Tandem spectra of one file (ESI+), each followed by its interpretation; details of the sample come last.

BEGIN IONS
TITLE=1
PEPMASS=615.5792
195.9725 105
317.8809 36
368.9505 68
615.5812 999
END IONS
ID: Reads as inorganic or metal-containing ion. A better scan would help confirm this. Estimated probability 0.78. Observed at 11.8 min.

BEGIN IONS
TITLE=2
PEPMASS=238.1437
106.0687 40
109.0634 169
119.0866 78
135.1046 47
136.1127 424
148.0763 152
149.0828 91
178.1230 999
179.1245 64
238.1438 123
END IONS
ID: Ion C13H20NO3+, likely [M+H]+ of C13H19NO3; structure open. A better scan would help confirm this. Estimated probability 0.83. Observed at 5.5 min.
Annotated peaks: 136.1127 = C9H14N+ loss of C4H6O3 | 148.0763 = C9H10NO+ loss of C4H10O2 | 178.1230 = C11H16NO+ loss of C2H4O2 | 238.1438 = precursor

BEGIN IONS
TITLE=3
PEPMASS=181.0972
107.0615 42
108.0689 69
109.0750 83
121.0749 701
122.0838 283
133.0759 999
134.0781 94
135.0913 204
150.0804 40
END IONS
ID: Ion formula probably C9H13N2O2+. This spectrum alone may not be enough to confirm it. Estimated probability 0.77. Observed at 1.0 min.
Annotated peaks: 109.0750 = C6H9N2+ loss of C3H4O2 | 121.0749 = C7H9N2+ loss of C2H4O2 | 122.0838 = C7H10N2+• | 133.0759 = C8H9N2+ loss of CH4O2 | 135.0913 = C8H11N2+ loss of CH2O2

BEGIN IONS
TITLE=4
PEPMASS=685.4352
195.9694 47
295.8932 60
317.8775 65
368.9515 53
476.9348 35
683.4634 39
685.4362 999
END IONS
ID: Composition C42H63NaO4P+; not identified further. This ion alone may not settle the call. Observed at 11.7 min.

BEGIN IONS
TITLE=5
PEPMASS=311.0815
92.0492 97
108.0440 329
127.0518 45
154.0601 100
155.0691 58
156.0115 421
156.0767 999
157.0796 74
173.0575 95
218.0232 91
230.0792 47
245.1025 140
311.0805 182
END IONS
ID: Likely Sulfadimethoxine, COc1cc(NS(=O)(=O)c2ccc(N)cc2)nc(OC)n1 (C12H14N4O4S, [M+H]+). Likely class: Benzene and substituted derivatives. Estimated probability 0.79. Observed at 4.3 min.
Annotated peaks: 92.0492 = C6H6N+ | 108.0440 = C6H6NO+ | 154.0601 = C6H8N3O2+ loss of C6H7NO2S | 155.0691 = C8H11O3+ loss of C4H4N4OS | 156.0115 = C6H6NO2S+ loss of C6H9N3O2 | 156.0767 = C6H10N3O2+ loss of C6H5NO2S | 218.0232 = C6H8N3O4S+ loss of C6H7N | 245.1025 = C12H13N4O2+ loss of H2O2S | 311.0805 = precursor
Ranked candidates for C12H14N4O4S [M+H]+: Sulfadimethoxine, COc1cc(NS(=O)(=O)c2ccc(N)cc2)nc(OC)n1, p=79% | sulphamoprine, COc1cc(OC)nc(NS(=O)(=O)c2ccc(N)cc2)n1, p=9% | Sulfadoxine, COc1ncnc(NS(=O)(=O)c2ccc(N)cc2)c1OC, p=5% | none of these, p=7%

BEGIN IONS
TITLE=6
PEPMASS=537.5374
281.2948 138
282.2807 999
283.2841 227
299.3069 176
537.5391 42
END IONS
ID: Ion formula probably C34H69N2O2+. A better scan would help confirm this. Observed at 11.9 min.

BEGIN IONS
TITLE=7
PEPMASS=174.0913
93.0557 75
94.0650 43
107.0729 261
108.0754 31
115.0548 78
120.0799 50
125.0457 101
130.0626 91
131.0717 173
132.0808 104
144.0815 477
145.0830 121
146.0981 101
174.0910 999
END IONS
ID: Composition C11H12NO+; not identified further. A better scan would help confirm this. Observed at 0.7 min.

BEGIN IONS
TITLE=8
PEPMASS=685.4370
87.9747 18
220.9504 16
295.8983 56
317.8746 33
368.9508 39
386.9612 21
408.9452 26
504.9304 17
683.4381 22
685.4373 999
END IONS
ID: Composition C42H63NaO4P+; not identified further. This ion alone may not settle the call. Observed at 11.7 min.

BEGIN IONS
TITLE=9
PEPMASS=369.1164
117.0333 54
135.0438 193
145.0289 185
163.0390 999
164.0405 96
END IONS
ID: Ion C17H21O9+, likely [M+H]+ of C17H20O9; structure open. Likely class: Cinnamic acids and derivatives. Estimated probability 0.99. Observed at 3.0 min.
Annotated peaks: 117.0333 = C8H5O+ | 135.0438 = C8H7O2+ | 145.0289 = C9H5O2+ | 163.0390 = C9H7O3+
Ranked candidates for C17H20O9 [M+H]+: Methyl chlorogenate, COC(=O)C1(O)CC(O)C(O)C(OC(=O)C=Cc2ccc(O)c(O)c2)C1, p=30% | Methyl-4-O-caffeoylquinate, COC(=O)C1(O)CC(O)C(OC(=O)C=Cc2ccc(O)c(O)c2)C(O)C1, p=11% | 3-O-caffeoyl-1-methylquinic acid, COC1(C(=O)O)CC(O)C(O)C(OC(=O)C=Cc2ccc(O)c(O)c2)C1, p=7% | COC1(C(=O)O)CC(O)C(OC(=O)C=Cc2ccc(O)c(O)c2)C(O)C1, p=3% | COC1(C(=O)O)CCC(OC(=O)C=Cc2ccc(O)c(O)c2)C(O)C1O, p=3% | none of these, p=46%

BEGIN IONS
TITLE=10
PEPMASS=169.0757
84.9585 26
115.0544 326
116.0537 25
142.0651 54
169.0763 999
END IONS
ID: [M+H]+ of C11H8N2; best candidate, uncertain: Norharman, c1ccc2c(c1)[nH]c1cnccc12. Likely class: Indoles and derivatives. Estimated probability 0.57. Observed at 3.0 min.
Annotated peaks: 115.0544 = C9H7+ loss of C2H2N2 | 142.0651 = C10H8N+ loss of HCN | 169.0763 = precursor
Ranked candidates for C11H8N2 [M+H]+: Norharman, c1ccc2c(c1)[nH]c1cnccc12, p=57% | 5-Carboline, c1ccc2c(c1)[nH]c1ccncc12, p=5% | none of these, p=38%

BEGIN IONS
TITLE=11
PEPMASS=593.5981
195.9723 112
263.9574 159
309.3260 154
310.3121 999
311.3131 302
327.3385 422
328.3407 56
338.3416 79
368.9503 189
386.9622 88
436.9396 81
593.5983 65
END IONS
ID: Composition C38H77N2O2+; not identified further. A better scan would help confirm this. Observed at 11.9 min.

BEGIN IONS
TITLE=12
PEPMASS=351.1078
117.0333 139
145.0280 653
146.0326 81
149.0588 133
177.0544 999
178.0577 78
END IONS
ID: Composition C17H19O8+; not identified further. Likely class: Cinnamic acids and derivatives. Estimated probability 1.00. Observed at 3.9 min.
Annotated peaks: 117.0333 = C8H5O+ | 145.0280 = C9H5O2+ | 149.0588 = C9H9O2+ | 177.0544 = C10H9O3+ loss of C7H10O5
Ranked candidates: 3-O-Feruloylquinic acid, COc1cc(C=CC(=O)OC2CC(O)(C(=O)O)CC(O)C2O)ccc1O as [M+H-H2O]+, p=30% | 3-Feruloyl-1,5-quinolactone, COc1cc(C=CC(=O)OC2CC3(O)CC(OC3=O)C2O)ccc1O as [M+H]+, p=10% | 4-Feruloyl-1,5-quinolactone, COc1cc(C=CC(=O)OC2C(O)CC3(O)CC2OC3=O)ccc1O as [M+H]+, p=8% | 4-Feruloylquinic acid, COc1cc(C=CC(=O)OC2C(O)CC(O)(C(=O)O)CC2O)ccc1O as [M+H-H2O]+, p=7% | COc1cc(C=CC(=O)OC2CC(C(=O)O)=CC(O)C2O)ccc1O as [M+H]+, p=4% | none of these, p=41%

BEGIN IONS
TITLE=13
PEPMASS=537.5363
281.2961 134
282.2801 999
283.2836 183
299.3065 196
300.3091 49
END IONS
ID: Ion formula probably C34H69N2O2+. A better scan would help confirm this. Observed at 12.0 min.

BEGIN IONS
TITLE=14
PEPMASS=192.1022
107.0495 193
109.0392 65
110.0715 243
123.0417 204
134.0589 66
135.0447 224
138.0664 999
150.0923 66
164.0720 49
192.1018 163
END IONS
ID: Composition C11H14NO2+; not identified further. A better scan would help confirm this. Estimated probability 0.97. Observed at 2.6 min.
Annotated peaks: 107.0495 = C7H7O+ loss of C4H7NO | 134.0589 = C8H8NO+ loss of C3H6O | 135.0447 = C8H7O2+ loss of C3H7N | 138.0664 = C8H10O2+• | 192.1018 = precursor

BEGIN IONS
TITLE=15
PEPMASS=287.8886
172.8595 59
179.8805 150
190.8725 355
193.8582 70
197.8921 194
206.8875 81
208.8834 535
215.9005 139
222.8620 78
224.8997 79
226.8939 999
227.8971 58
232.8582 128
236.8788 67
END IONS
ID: Reads as inorganic or metal-containing ion. Estimated probability 0.80. Observed at 13.3 min.

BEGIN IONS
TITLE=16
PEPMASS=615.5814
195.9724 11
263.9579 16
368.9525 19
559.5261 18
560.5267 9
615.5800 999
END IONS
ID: Composition C38H76N2NaO2+; not identified further. This ion alone may not settle the call. Observed at 11.9 min.

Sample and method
Source: Coffea arabica
Mass spectrometer: maXis
Study design: Coffee products (ground, whole-bean and brewed) were profiled by untargeted LC-MS/MS as part of a food metabolomics class project. The design compares solid coffee extracts with brewed liquid coffee extracts across commercial products.
Coffee form: ground
Method: C18 reverse phase UHPLC, maXis Impact HD, ESI positive
Material: solid coffee (ground or whole beans)
Latitude and longitude as deposited: 32.87 N, 117.23 W
Extract: ethanol-water (19:1)
Dataset: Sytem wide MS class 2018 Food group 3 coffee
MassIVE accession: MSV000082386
